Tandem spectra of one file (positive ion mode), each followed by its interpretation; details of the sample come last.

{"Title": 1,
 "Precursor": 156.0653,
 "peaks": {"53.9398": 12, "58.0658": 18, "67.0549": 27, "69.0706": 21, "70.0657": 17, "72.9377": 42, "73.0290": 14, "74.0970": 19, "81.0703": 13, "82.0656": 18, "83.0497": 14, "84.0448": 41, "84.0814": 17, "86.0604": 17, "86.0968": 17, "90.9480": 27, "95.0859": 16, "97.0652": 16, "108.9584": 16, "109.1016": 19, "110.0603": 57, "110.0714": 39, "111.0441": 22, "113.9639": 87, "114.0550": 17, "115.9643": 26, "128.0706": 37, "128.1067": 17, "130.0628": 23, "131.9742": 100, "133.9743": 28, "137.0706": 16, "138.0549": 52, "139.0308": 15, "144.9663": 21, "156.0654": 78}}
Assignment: Ion formula C7H10NO3+; adduct and structure open. This ion alone may not settle the call. The spectrum may be mixed. Retention time: 253 s. Energy setting: 30.

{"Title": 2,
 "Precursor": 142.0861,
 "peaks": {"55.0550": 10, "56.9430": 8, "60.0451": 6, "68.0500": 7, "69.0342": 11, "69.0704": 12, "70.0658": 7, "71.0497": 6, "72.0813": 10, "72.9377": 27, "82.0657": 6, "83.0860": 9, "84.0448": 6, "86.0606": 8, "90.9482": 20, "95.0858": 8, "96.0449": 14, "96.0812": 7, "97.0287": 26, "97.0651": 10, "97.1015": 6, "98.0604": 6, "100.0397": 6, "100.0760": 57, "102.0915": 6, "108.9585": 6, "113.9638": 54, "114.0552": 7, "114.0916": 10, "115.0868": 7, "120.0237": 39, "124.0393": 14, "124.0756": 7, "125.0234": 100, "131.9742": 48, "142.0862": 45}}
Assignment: Ion formula C7H12NO2+; adduct and structure open. Some main peaks are unassigned, so the spectrum may be mixed. The spectrum may be mixed. Retention time: 253 s. Energy setting: 30.

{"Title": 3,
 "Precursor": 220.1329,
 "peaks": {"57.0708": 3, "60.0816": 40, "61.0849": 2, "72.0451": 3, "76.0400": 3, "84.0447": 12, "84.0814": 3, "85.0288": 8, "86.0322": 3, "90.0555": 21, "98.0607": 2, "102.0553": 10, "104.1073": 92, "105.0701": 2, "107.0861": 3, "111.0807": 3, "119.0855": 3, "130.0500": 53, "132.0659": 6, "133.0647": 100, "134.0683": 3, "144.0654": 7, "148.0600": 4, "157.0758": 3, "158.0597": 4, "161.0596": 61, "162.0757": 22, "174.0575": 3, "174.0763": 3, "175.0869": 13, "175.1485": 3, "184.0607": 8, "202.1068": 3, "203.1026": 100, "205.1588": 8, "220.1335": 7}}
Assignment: Ion formula C13H18NO2+; adduct and structure open. Retention time: 253 s. Energy setting: 30.
Assigned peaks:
- 220.1335 = C13H18NO2+ (precursor)
- 161.0596 = C10H9O2+ loss of C3H9N
- 133.0647 = C9H9O+ loss of C4H9NO
- 104.1073 = C5H14NO+
- 102.0553 = C4H8NO2+
- 90.0555 = C3H8NO2+
- 85.0288 = C4H5O2+
- 84.0447 = C4H6NO+
- 60.0816 = C3H10N+

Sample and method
Sample origin: Mus musculus
Mass spectrometer: Thermo Q Exactive Orbitrap
Study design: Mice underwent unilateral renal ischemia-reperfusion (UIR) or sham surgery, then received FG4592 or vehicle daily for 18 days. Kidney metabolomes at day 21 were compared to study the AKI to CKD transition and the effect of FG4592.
Time: day 21 after surgery
Method: positive mode
Strain: C57BL/6
Treatment: unilateral ischemia-reperfusion (UIR)
Material: kidney
Title: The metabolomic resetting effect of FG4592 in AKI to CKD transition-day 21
